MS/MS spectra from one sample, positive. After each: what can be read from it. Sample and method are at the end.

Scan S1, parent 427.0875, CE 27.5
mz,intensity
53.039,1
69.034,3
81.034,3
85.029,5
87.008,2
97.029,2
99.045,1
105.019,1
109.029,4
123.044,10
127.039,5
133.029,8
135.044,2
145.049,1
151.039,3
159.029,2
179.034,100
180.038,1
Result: [M+H]+ of C18H18O12; a weak lead is O=C(O)CC(=O)OCC1OC(Oc2cc3ccc(=O)oc3cc2O)C(O)C(O)C1O or something close to it. Likely class: Coumarins and derivatives.
Peak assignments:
- 179.034 C9H7O4+
- 133.029 C8H5O2+
- 127.039 C6H7O3+
- 123.044 C7H7O2+
- 109.029 C6H5O2+
- 85.029 C4H5O2+
Possible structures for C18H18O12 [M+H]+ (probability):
- 0.16 O=C(O)CC(=O)OCC1OC(Oc2cc3ccc(=O)oc3cc2O)C(O)C(O)C1O
- 0.06 O=C(O)CC(=O)OCC1OC(Oc2c(O)ccc3ccc(=O)oc23)C(O)C(O)C1O (in silico)
- 0.06 O=C(O)CC(=O)OCC1OC(Oc2ccc3ccc(=O)oc3c2O)C(O)C(O)C1O (in silico)
- 0.72 other

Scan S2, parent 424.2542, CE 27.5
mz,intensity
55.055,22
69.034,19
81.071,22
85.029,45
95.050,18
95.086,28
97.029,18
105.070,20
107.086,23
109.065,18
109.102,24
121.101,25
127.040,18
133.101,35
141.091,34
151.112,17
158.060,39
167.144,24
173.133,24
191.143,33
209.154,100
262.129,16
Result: Tentative composition C19H38NO9+.
Peak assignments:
- 262.129 C11H20NO6+
- 209.154 C13H21O2+
- 191.143 C13H19O+
- 173.133 C13H17+
- 167.144 C11H19O+
- 158.060 C10H8NO+
- 151.112 C10H15O+
- 141.091 C8H13O2+
- 133.101 C10H13+
- 127.040 C6H7O3+
- 121.101 C9H13+
- 109.102 C8H13+
- 109.065 C7H9O+
- 107.086 C8H11+
- 105.070 C8H9+
- 97.029 C5H5O2+
- 95.086 C7H11+
- 95.050 C6H7O+
- 85.029 C4H5O2+
- 81.071 C6H9+
- 69.034 C4H5O+
- 55.055 C4H7+

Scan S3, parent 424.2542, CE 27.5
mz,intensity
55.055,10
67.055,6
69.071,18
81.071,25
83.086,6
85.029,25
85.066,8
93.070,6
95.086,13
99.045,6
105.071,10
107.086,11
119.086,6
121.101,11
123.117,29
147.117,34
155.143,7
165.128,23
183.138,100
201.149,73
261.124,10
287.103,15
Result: C19H38NO9+; most likely C19H34O9 as [M+NH4]+. No structure assigned.
Peak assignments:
- 201.149 C11H21O3+
- 183.138 C11H19O2+
- 165.128 C11H17O+
- 155.143 C10H19O+
- 147.117 C11H15+
- 123.117 C9H15+
- 121.101 C9H13+
- 119.086 C9H11+
- 107.086 C8H11+
- 105.071 C8H9+
- 99.045 C5H7O2+
- 95.086 C7H11+
- 93.070 C7H9+
- 85.066 C5H9O+
- 85.029 C4H5O2+
- 83.086 C6H11+
- 81.071 C6H9+
- 69.071 C5H9+
- 67.055 C5H7+
- 55.055 C4H7+

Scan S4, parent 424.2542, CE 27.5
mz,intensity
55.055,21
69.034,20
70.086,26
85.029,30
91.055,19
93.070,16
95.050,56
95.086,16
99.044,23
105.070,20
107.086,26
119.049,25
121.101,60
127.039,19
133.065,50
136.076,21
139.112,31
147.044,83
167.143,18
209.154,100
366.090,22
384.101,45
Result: Fragments with one fitting formula: 139.112 C9H15O+, 136.076 C8H10NO+, 133.065 C9H9O+, 127.039 C6H7O3+, 121.101 C9H13+, 107.086 C8H11+, 105.070 C8H9+, 99.044 C5H7O2+, 95.086 C7H11+, 93.070 C7H9+, 91.055 C7H7+, 85.029 C4H5O2+, 69.034 C4H5O+. Possible markers: 136.076 (tyrosine immonium), 91.055 (benzyl or tropylium). No formula scored well. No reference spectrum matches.

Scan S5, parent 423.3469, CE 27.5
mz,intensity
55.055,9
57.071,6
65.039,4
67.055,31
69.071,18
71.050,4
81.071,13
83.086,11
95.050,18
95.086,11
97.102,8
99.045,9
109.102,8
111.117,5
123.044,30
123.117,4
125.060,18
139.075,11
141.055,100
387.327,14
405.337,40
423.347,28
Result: C26H47O4+; most likely C26H46O4 as [M+H]+. No structure assigned.
Peak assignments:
- 423.347 C26H47O4+ (precursor)
- 405.337 C26H45O3+ loss of H2O
- 387.327 C26H43O2+ loss of 2 H2O
- 141.055 C7H9O3+
- 139.075 C8H11O2+
- 125.060 C7H9O2+
- 123.117 C9H15+
- 123.044 C7H7O2+
- 111.117 C8H15+
- 109.102 C8H13+
- 99.045 C5H7O2+
- 97.102 C7H13+
- 95.086 C7H11+
- 95.050 C6H7O+
- 83.086 C6H11+
- 81.071 C6H9+
- 69.071 C5H9+
- 67.055 C5H7+
- 65.039 C5H5+
- 57.071 C4H9+
- 55.055 C4H7+

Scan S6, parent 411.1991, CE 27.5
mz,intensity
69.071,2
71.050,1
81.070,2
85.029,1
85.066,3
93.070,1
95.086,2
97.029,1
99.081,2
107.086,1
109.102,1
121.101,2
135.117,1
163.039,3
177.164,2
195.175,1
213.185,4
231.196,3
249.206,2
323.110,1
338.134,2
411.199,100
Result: Tentative composition C19H32NaO8+.
Peak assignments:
- 411.199 C19H32NaO8+ (precursor)
- 249.206 C13H29O4+
- 231.196 C13H27O3+
- 213.185 C13H25O2+
- 195.175 C13H23O+
- 177.164 C13H21+
- 163.039 C9H7O3+
- 135.117 C10H15+
- 121.101 C9H13+
- 109.102 C8H13+
- 107.086 C8H11+
- 99.081 C6H11O+
- 97.029 C5H5O2+
- 95.086 C7H11+
- 93.070 C7H9+
- 85.066 C5H9O+
- 85.029 C4H5O2+
- 81.070 C6H9+
- 71.050 C4H7O+
- 69.071 C5H9+

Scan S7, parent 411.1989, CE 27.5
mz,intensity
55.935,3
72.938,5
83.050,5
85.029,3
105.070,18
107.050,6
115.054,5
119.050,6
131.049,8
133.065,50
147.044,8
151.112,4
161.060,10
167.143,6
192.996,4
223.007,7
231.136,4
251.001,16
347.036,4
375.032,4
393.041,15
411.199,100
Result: Fragments with one fitting formula: 131.049 C9H7O+, 115.054 C9H7+, 107.050 C7H7O+, 105.070 C8H9+, 83.050 C5H7O+. No formula scored well. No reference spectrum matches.

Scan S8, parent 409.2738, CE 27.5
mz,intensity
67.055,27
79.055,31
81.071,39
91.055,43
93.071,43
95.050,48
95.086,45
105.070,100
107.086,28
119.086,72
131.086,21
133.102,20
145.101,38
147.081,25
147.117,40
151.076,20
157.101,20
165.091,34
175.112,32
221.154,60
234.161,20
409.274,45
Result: C27H37O3+; most likely C27H36O3 as [M+H]+. No structure assigned.
Peak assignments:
- 409.274 C27H37O3+ (precursor)
- 221.154 C14H21O2+
- 175.112 C12H15O+
- 165.091 C10H13O2+
- 157.101 C12H13+
- 151.076 C9H11O2+
- 147.117 C11H15+
- 147.081 C10H11O+
- 145.101 C11H13+
- 133.102 C10H13+
- 131.086 C10H11+
- 119.086 C9H11+
- 107.086 C8H11+
- 105.070 C8H9+
- 95.086 C7H11+
- 95.050 C6H7O+
- 93.071 C7H9+
- 91.055 C7H7+
- 81.071 C6H9+
- 79.055 C6H7+
- 67.055 C5H7+
Possible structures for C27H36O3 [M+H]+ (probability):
- 0.23 Apo-10'-violaxanthal, CC(C=CC=O)=CC=CC=C(C)C=CC=C(C)C=CC12OC1(C)CC(O)CC2(C)C
- 0.05 CC(C=CC=O)=CC=CC=C(C)C=CC=C(C)C1C=C2C(C)(C)CC(O)CC2(C)O1 (in silico)
- 0.03 CC(=O)CCCC(C)(C)C(=O)C=CC(C)=CC=CC(C)=CC=CC=C(C)C=CC=O
- 0.69 other

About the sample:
Organism listed for the study: Nephrolepis auriculata
Acquired on: Q Exactive
Dataset: Reference metabolome of Nephrolepis auriculata, several tissues, redundant spectra removed
